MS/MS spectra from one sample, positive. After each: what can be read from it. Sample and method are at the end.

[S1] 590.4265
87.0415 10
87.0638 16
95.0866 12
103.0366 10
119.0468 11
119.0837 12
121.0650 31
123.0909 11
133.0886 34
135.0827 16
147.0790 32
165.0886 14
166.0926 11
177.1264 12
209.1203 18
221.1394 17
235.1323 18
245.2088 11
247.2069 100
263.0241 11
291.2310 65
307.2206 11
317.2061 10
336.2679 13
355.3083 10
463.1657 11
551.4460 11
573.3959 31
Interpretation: Tentative composition C31H60NO9+. (p = 0.76). Retention 7.1 min.

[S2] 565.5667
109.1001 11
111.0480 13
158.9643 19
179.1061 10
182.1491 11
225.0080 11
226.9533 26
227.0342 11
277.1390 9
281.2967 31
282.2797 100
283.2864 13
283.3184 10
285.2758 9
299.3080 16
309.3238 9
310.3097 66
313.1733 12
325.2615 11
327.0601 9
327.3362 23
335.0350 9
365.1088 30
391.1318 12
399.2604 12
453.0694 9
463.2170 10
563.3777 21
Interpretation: [M+H]+ of C36H72N2O2; a weak lead is N-[2-(hexadecanoylamino)ethyl]octadecanamide, CCCCCCCCCCCCCCCCCC(=O)NCCNC(=O)CCCCCCCCCCCCCCC or something close to it. This scan alone may not settle the call. (p = 0.69). Retention 12.3 min.
Structure candidates for C36H72N2O2 [M+H]+, most likely first: N-[2-(hexadecanoylamino)ethyl]octadecanamide, CCCCCCCCCCCCCCCCCC(=O)NCCNC(=O)CCCCCCCCCCCCCCC, p=0.69; not listed, p=0.31

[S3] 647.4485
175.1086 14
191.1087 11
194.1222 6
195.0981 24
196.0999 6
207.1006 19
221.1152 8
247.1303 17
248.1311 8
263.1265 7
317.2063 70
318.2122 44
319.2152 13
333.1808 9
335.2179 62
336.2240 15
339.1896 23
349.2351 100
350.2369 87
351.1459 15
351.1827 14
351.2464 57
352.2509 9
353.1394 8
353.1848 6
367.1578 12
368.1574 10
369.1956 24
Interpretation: Tentative composition C36H64NaO8+. This scan alone may not settle the call. (p = 0.87). Retention 6.7 min.

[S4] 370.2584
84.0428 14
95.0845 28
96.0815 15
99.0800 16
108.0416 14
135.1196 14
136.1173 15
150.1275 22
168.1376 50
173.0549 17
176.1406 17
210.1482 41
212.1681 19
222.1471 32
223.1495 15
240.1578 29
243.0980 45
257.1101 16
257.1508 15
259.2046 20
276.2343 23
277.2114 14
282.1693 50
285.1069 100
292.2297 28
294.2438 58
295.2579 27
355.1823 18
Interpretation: By mass alone: 96.0815 C6H10N+. Retention 6.1 min.

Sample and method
Organism or sample type: Homo sapiens
Instrument: maXis
Study design: Untargeted LC-MS metabolomics of human breast milk samples to detect maternal drugs and dietary compounds in milk. The runs are milk samples from mothers plus blanks; there is no experimental group design.
This injection: method: RPLC positive mode, maXis impact HD; material: breast milk
Dataset: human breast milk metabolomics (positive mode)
Keywords: breast milk, prenatal, drugs
Repository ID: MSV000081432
